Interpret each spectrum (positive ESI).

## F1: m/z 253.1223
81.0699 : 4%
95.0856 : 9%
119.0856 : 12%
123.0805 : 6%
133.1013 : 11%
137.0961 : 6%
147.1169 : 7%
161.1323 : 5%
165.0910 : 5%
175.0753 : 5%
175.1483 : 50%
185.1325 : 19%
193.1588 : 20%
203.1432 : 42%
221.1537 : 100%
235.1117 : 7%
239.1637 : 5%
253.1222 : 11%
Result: Ion C17H17O2+, likely [M+H]+ of C17H16O2; structure open. Some main peaks are unassigned, so the spectrum may be mixed. Observed at 19.4 min.

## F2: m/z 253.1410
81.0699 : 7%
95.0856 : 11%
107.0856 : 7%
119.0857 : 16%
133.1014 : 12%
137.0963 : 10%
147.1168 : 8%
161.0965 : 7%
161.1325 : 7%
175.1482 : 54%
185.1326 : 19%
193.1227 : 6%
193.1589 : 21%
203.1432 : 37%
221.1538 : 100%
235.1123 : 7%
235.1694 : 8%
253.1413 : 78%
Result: Ion C12H22NaO4+, likely [M+Na]+ of C12H22O4; structure open. Some main peaks are unassigned, so the spectrum may be mixed. Observed at 19.4 min.

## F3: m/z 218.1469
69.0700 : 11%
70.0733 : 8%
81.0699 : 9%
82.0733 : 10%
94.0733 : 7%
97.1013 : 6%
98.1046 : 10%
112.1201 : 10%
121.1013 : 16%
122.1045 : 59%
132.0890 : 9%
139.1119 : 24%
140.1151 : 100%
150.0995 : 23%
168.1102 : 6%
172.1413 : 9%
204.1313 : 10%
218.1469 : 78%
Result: Ion formula C11H21O4+; adduct and structure open. What was isolated is the M+1 isotope of that ion. Observed at 19.5 min.

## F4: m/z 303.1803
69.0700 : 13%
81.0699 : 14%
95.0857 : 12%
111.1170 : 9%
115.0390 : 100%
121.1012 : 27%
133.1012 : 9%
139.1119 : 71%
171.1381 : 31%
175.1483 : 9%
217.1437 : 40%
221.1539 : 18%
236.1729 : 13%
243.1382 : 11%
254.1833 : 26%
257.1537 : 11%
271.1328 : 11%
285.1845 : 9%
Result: Ion C15H27O6+, likely [M+H]+ of C15H26O6; structure open. (p = 0.86). Observed at 19.5 min.
Fragment ions: 69.0700 C5H9+; 81.0699 C6H9+; 95.0857 C7H11+; 111.1170 C8H15+; 115.0390 C5H7O3+; 121.1012 C9H13+; 133.1012 C10H13+; 139.1119 C9H15O+; 171.1381 C10H19O2+; 175.1483 C13H19+; 217.1437 C11H21O4+ (C4H6O2 lost); 221.1539 C14H21O2+ (CH6O4 lost)

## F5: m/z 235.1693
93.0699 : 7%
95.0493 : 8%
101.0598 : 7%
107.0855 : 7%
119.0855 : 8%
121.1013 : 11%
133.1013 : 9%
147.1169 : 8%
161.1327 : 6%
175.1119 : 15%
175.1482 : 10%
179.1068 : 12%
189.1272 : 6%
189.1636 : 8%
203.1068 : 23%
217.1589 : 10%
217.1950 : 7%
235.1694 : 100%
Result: Ion formula C15H23O2+; adduct and structure open. (p = 1.00). Observed at 19.5 min.
Fragment ions: 93.0699 C7H9+; 95.0493 C6H7O+; 101.0598 C5H9O2+; 107.0855 C8H11+; 119.0855 C9H11+; 121.1013 C9H13+; 133.1013 C10H13+; 147.1169 C11H15+ (C4H8O2 lost); 161.1327 C12H17+ (C3H6O2 lost); 175.1119 C12H15O+ (C3H8O lost); 175.1482 C13H19+ (C2H4O2 lost); 179.1068 C11H15O2+ (C4H8 lost); 189.1272 C13H17O+ (C2H6O lost); 189.1636 C14H21+ (CH2O2 lost); 217.1589 C15H21O+ (H2O lost); 235.1694 C15H23O2+ precursor

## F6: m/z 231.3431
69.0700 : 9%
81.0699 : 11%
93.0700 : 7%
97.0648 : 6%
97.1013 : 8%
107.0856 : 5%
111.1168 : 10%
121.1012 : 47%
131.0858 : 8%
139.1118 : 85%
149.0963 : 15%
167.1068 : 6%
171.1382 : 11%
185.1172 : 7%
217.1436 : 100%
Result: Formula: undetermined. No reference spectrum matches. Observed at 19.5 min.

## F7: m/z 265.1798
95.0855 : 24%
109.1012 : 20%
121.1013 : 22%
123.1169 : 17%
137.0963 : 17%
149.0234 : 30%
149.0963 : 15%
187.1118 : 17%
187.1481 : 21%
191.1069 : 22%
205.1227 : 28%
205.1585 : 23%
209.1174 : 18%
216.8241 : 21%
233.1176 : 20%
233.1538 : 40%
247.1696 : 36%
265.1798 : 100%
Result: Ion C16H25O3+, likely [M+H]+ of C16H24O3; structure open. (p = 0.84). Observed at 19.6 min.
Fragment ions: 95.0855 C7H11+; 109.1012 C8H13+; 121.1013 C9H13+; 123.1169 C9H15+; 137.0963 C9H13O+; 149.0963 C10H13O+; 187.1118 C13H15O+ (C3H10O2 lost); 187.1481 C14H19+ (C2H6O3 lost); 191.1069 C12H15O2+ (C4H10O lost); 205.1227 C13H17O2+ (C3H8O lost); 205.1585 C14H21O+ (C2H4O2 lost); 209.1174 C12H17O3+ (C4H8 lost); 233.1538 C15H21O2+ (CH4O lost); 247.1696 C16H23O2+ (H2O lost); 265.1798 C16H25O3+ precursor

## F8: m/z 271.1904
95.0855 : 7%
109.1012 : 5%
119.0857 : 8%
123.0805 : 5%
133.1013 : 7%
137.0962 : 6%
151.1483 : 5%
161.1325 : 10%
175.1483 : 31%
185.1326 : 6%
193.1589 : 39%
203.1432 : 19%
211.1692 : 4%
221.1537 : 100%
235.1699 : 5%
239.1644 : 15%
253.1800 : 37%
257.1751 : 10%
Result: A weak lead: FA 14:2;O2 methyl ester, C15H26O4, [M+H]+. (p = 0.53). Observed at 19.6 min.
Fragment ions: 95.0855 C7H11+; 109.1012 C8H13+; 119.0857 C9H11+; 123.0805 C8H11O+; 133.1013 C10H13+; 137.0962 C9H13O+; 151.1483 C11H19+; 161.1325 C12H17+; 175.1483 C13H19+ (C2H8O4 lost); 185.1326 C14H17+ (CH10O4 lost); 193.1589 C13H21O+ (C2H6O3 lost); 203.1432 C14H19O+ (CH8O3 lost); 211.1692 C13H23O2+ (C2H4O2 lost); 221.1537 C14H21O2+ (CH6O2 lost); 235.1699 C15H23O2+ (2 H2O lost); 239.1644 C14H23O3+ (CH4O lost); 253.1800 C15H25O3+ (H2O lost); 257.1751 C14H25O4+ (CH2 lost)

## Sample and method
Listed for the study as a whole: Synechococcus, environmental samples
Instrument: Q Exactive HF
Preparation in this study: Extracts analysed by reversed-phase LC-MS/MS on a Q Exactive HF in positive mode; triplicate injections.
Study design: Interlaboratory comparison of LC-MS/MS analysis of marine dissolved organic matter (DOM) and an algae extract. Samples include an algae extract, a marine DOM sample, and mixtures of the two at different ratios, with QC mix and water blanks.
Method: positive mode LC-MS/MS, Q Exactive HF
Data set: DOM Interlab-LCMS 2021 - Lab24
